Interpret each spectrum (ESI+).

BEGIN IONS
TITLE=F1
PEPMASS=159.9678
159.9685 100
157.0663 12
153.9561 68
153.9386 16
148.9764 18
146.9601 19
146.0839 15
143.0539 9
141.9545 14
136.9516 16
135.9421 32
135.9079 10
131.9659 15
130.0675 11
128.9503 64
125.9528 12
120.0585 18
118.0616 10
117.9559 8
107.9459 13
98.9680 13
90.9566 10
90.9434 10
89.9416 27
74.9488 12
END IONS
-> Likely inorganic or metal-containing ion. It comes off at 10.8 min.

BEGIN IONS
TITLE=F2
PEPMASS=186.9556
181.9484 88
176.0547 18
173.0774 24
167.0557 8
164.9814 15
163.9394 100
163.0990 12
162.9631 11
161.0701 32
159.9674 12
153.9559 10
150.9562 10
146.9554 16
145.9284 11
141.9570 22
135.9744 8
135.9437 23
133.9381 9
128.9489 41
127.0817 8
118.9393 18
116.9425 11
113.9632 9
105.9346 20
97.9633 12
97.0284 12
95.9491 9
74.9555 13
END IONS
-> Likely inorganic or metal-containing ion. It comes off at 10.8 min.

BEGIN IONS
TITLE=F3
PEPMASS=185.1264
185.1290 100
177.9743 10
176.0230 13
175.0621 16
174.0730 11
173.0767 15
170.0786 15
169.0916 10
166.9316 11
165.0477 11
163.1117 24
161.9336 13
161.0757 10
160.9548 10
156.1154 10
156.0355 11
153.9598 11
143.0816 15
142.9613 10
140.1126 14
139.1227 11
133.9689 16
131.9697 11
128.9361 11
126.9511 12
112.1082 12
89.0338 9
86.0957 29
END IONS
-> Small ions: 86.0957 C5H12N+. Commonly read as 86.0957 (leucine or isoleucine immonium), though other structures fit. It comes off at 11.3 min.

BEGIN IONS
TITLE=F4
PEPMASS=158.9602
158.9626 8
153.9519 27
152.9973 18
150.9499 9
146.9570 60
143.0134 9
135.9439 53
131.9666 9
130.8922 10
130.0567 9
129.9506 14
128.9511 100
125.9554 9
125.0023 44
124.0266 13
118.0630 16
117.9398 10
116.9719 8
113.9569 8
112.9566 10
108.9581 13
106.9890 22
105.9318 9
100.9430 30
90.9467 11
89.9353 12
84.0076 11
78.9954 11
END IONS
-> Likely inorganic or metal-containing ion. It comes off at 10.8 min.

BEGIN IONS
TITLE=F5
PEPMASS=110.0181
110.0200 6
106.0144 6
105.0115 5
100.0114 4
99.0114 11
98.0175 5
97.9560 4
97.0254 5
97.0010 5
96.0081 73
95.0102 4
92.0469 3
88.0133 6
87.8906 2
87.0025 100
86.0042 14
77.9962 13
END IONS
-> Likely magnesium adduct ion: MgC2H7O2Na+. It comes off at 10.9 min.

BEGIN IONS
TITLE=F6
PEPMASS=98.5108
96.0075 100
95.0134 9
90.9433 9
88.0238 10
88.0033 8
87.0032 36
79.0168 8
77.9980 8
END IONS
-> Not annotated. It comes off at 11.2 min.

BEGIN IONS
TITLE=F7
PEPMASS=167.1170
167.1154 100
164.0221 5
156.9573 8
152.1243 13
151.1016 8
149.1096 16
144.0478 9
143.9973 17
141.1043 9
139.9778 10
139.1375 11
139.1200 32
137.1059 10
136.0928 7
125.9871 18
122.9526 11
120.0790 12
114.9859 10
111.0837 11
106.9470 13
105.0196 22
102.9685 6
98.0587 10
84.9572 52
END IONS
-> Ion formula probably C9H15N2O+. A better scan would help confirm this. It comes off at 10.7 min.

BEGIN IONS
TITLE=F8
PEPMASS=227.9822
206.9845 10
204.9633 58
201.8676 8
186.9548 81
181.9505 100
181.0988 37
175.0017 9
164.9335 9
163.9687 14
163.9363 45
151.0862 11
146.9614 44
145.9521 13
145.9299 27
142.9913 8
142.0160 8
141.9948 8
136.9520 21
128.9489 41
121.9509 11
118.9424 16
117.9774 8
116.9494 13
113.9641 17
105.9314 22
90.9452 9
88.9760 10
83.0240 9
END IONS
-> Likely inorganic or metal-containing ion. It comes off at 10.5 min.

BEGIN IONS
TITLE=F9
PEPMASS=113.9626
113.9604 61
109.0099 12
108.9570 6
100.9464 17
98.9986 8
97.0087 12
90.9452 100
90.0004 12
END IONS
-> Likely inorganic or metal-containing ion. It comes off at 10.6 min.

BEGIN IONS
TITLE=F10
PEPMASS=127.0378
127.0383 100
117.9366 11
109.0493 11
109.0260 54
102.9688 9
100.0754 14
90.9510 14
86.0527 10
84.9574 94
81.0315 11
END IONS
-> Likely inorganic or metal-containing ion. A better scan would help confirm this. It comes off at 10.9 min.

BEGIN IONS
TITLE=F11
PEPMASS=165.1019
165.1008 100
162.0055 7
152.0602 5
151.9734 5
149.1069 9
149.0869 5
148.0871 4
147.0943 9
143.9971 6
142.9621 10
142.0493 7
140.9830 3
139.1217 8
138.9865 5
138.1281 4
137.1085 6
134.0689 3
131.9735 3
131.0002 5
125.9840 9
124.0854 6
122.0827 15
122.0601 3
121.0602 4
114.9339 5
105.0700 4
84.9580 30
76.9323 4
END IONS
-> Ion formula probably C9H13N2O+. It comes off at 10.4 min.

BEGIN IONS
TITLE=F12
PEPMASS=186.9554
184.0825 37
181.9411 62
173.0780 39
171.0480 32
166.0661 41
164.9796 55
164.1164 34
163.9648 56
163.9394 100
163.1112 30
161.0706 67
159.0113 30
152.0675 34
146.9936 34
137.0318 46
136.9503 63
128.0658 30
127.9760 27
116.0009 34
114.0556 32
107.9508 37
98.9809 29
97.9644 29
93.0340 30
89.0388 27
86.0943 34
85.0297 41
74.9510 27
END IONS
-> No annotation. It comes off at 11.3 min.

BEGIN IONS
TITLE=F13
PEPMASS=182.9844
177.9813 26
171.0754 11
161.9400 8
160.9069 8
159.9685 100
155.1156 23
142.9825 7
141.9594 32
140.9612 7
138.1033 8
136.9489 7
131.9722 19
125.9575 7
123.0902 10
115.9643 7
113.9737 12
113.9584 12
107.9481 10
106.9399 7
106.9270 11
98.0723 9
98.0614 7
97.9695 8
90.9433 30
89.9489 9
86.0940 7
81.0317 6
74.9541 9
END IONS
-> Likely inorganic or metal-containing ion. It comes off at 10.8 min.

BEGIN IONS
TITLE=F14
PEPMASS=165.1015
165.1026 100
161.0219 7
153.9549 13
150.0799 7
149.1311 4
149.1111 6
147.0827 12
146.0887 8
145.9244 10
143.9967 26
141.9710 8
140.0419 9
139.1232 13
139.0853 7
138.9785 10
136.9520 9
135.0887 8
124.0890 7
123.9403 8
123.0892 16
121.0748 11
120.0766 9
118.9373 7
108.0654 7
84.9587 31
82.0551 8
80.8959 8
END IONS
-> Neutral losses: C2H2O to 123.0892. Small ions: 121.0748 C7H9N2+. It comes off at 11.0 min.

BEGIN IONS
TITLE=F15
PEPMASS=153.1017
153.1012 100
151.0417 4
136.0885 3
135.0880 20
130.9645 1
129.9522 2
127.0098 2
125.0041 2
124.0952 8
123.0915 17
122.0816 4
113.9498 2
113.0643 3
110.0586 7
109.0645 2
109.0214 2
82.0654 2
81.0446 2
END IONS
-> Ion formula C8H13N2O+; adduct and structure open. A better scan would help confirm this. It comes off at 10.9 min.

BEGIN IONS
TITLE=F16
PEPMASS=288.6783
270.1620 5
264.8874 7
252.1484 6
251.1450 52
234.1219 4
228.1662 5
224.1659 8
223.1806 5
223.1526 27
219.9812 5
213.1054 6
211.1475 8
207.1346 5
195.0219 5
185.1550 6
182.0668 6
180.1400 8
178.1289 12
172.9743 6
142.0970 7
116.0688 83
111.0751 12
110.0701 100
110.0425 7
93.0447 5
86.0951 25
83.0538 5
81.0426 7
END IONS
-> Small ions: 86.0951 C5H12N+. Commonly read as 86.0951 (leucine or isoleucine immonium), though other structures fit. It comes off at 11.2 min.

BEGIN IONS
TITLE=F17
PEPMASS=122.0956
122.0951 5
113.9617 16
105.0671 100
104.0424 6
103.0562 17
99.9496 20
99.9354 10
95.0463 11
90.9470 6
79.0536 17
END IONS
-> Ion formula C8H12N+; adduct and structure open. A better scan would help confirm this. It comes off at 10.4 min.

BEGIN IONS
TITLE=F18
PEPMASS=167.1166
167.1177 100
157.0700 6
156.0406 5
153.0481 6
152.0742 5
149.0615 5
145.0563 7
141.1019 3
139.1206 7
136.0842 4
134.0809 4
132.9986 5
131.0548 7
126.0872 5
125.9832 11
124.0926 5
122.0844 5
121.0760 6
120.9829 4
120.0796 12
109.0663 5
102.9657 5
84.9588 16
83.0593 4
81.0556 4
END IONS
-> Ion formula probably C9H15N2O+. A better scan would help confirm this. It comes off at 11.2 min.

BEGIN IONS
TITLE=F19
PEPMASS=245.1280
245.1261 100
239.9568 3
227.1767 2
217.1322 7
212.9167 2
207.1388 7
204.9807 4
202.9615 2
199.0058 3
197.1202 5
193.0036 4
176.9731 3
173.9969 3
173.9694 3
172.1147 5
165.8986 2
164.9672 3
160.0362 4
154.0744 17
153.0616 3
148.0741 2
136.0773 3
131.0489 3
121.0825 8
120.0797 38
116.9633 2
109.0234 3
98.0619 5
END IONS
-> Ion formula C14H17N2O2+; adduct and structure open. It comes off at 10.5 min.

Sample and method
Organism or sample type: Escherichia coli
MS platform: maXis 4G
Study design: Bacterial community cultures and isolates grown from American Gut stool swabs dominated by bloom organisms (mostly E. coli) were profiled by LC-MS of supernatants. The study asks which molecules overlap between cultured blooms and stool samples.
Sample metadata: extract: solid-phase extraction, methanol eluate; material: culture supernatant; medium: tryptic soy broth
Data set: AMG Bloom Attack
Keywords: bacteria, cultures, bloom
